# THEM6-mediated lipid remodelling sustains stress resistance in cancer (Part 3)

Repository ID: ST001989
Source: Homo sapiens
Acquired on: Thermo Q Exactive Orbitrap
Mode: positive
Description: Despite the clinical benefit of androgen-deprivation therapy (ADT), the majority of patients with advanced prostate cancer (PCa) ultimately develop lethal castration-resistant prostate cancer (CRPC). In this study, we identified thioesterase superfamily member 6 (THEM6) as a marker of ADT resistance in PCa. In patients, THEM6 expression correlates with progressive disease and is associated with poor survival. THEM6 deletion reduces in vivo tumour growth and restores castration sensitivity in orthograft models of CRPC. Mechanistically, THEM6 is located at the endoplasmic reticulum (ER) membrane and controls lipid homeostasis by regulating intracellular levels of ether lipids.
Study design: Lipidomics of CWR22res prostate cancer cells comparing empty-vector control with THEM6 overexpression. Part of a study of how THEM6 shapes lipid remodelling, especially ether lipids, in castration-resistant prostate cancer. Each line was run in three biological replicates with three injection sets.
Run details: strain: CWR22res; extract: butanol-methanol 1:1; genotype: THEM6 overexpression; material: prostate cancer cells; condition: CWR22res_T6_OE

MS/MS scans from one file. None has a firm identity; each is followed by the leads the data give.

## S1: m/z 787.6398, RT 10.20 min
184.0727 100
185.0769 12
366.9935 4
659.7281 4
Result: Tentative composition C45H89NO7P+.

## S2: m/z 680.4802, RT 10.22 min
261.0160 10
324.3436 11
495.2632 34 C30H40O4P+ (loss of C12H27N)
551.3275 55 C34H48O4P+ (loss of C8H19N)
578.3795 13
604.6363 13
607.3889 100 C38H56O4P+ (loss of C4H11N)
663.4515 98 C42H64O4P+ (loss of NH3)
Result: Likely Tris(2,4-di-tert-butylphenyl)phosphate, CC(C)(C)c1ccc(OP(=O)(Oc2ccc(C(C)(C)C)cc2C(C)(C)C)Oc2ccc(C(C)(C)C)cc2C(C)(C)C)c(C(C)(C)C)c1 (C42H63O4P, [M+NH4]+). Likely class: Organic phosphoric acids and derivatives. Estimated probability 0.71.
Chance of each structure for C42H63O4P [M+NH4]+: Tris(2,4-di-tert-butylphenyl)phosphate, CC(C)(C)c1ccc(OP(=O)(Oc2ccc(C(C)(C)C)cc2C(C)(C)C)Oc2ccc(C(C)(C)C)cc2C(C)(C)C)c(C(C)(C)C)c1 71%; tris(3,5-ditert-butylphenyl) phosphate, CC(C)(C)c1cc(OP(=O)(Oc2cc(C(C)(C)C)cc(C(C)(C)C)c2)Oc2cc(C(C)(C)C)cc(C(C)(C)C)c2)cc(C(C)(C)C)c1 4%; none of these 25%

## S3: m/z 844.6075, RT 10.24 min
70.0419 15
153.1851 19
184.0732 57 C5H15NO4P+
387.6965 22
393.2145 20 C21H31NO6+•
536.5814 17
605.5467 100 C39H73O4+
642.2020 21
659.5885 75
Result: Tentative composition C46H87NO10P+. Likely class: Glycerophospholipids. Estimated probability 0.76.

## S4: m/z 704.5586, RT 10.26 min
75.8988 29
133.8352 35
320.1739 36
327.2873 100 C20H39O3+
575.0673 53
Result: Tentative composition C39H79NO7P+. Likely class: Glycerophospholipids. Estimated probability 0.81.

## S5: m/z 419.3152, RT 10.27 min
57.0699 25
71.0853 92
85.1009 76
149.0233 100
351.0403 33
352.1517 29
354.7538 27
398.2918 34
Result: Ranked ion formulas (unconfirmed): C26H43O4+ (score 0.49, explains 60%). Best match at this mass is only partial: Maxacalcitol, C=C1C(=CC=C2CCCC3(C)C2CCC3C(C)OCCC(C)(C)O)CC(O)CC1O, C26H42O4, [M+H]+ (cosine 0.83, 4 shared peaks).

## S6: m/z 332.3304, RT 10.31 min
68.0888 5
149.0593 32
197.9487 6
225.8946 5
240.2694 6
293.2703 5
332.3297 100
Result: Tentative composition C23H42N+.

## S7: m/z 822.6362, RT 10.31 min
88.0766 6
124.1435 7
184.0727 100 C5H15NO4P+
599.2145 8
Result: C48H89NO7P+; most likely C48H88NO7P as [M+H]+. No structure assigned. Estimated probability 0.87.

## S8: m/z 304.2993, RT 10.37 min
62.0510 6
91.0542 8 C7H7+
111.1169 36 C8H15+ (loss of C13H23N)
114.9105 7
230.0025 8
260.9470 8
304.2986 100 precursor
Result: Tentative composition C21H38N+. Estimated probability 0.71.

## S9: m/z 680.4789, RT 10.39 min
103.9779 12
227.2757 12
229.7932 13
324.9799 15
474.7495 15
495.2635 27 C30H40O4P+ (loss of C12H27N)
551.3246 51 C34H48O4P+ (loss of C8H19N)
607.3904 100 C38H56O4P+ (loss of C4H11N)
663.4422 70
Result: Likely Tris(2,4-di-tert-butylphenyl)phosphate, CC(C)(C)c1ccc(OP(=O)(Oc2ccc(C(C)(C)C)cc2C(C)(C)C)Oc2ccc(C(C)(C)C)cc2C(C)(C)C)c(C(C)(C)C)c1 (C42H63O4P, [M+NH4]+). Estimated probability 0.70.
Chance of each structure for C42H63O4P [M+NH4]+: Tris(2,4-di-tert-butylphenyl)phosphate, CC(C)(C)c1ccc(OP(=O)(Oc2ccc(C(C)(C)C)cc2C(C)(C)C)Oc2ccc(C(C)(C)C)cc2C(C)(C)C)c(C(C)(C)C)c1 70%; tris(3,5-ditert-butylphenyl) phosphate, CC(C)(C)c1cc(OP(=O)(Oc2cc(C(C)(C)C)cc(C(C)(C)C)c2)Oc2cc(C(C)(C)C)cc(C(C)(C)C)c2)cc(C(C)(C)C)c1 4%; none of these 26%

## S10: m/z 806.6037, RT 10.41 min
120.9659 14
184.0728 100 C5H15NO4P+
288.9003 15
392.2928 22
415.3204 73 C27H43O3+
Result: Tentative composition C47H85NO7P+. Likely class: Glycerophospholipids. Estimated probability 0.72.

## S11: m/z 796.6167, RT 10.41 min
57.0701 8 C4H9+
71.0856 7 C5H11+
85.1012 8 C6H13+
86.0961 28 C5H12N+
146.9813 23 C2H5NaO4P+
184.0725 9
591.5709 24 C39H75O3+
600.2165 5
613.5513 13
637.1176 4
681.4257 4
737.4188 7
737.5427 100 C41H79NaO7P+ (loss of C3H9N)
762.0861 5
796.6168 75 precursor
Result: Tentative composition C44H88NNaO7P+. Estimated probability 0.76.

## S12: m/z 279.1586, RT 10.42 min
57.0700 21 C4H9+
149.0228 100 C8H5O3+ (loss of C8H18O)
Result: Tentatively Dibutyl phthalate, CCCCOC(=O)c1ccccc1C(=O)OCCCC or a related isomer (C16H22O4, [M+H]+). Estimated probability 0.52.
Chance of each structure for C16H22O4 [M+H]+: Dibutyl phthalate, CCCCOC(=O)c1ccccc1C(=O)OCCCC 52%; Diisobutyl phthalate, CC(C)COC(=O)c1ccccc1C(=O)OCC(C)C 15%; none of these 33%

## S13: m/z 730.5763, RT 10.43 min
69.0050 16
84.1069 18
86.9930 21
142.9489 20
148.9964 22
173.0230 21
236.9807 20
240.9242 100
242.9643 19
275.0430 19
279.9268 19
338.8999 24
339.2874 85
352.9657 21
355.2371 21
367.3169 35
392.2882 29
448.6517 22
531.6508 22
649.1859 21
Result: Tentative composition C41H81NO7P+. Some main peaks are unassigned, so the spectrum may be mixed.

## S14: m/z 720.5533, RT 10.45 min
184.0727 100 C5H15NO4P+
270.1674 8
605.5524 46
641.9355 7
Result: C39H79NO8P+; most likely C39H78NO8P as [M+H]+. No structure assigned. Likely class: Glycerophospholipids. Estimated probability 0.89.

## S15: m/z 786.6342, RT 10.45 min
184.0728 100 C5H15NO4P+
Result: Tentative composition C45H89NO7P+.

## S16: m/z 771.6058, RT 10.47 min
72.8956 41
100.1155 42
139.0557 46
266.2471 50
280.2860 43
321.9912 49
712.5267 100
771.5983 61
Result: Tentative composition C42H86NNaO7P+. The selected precursor is its M+1 isotope peak.
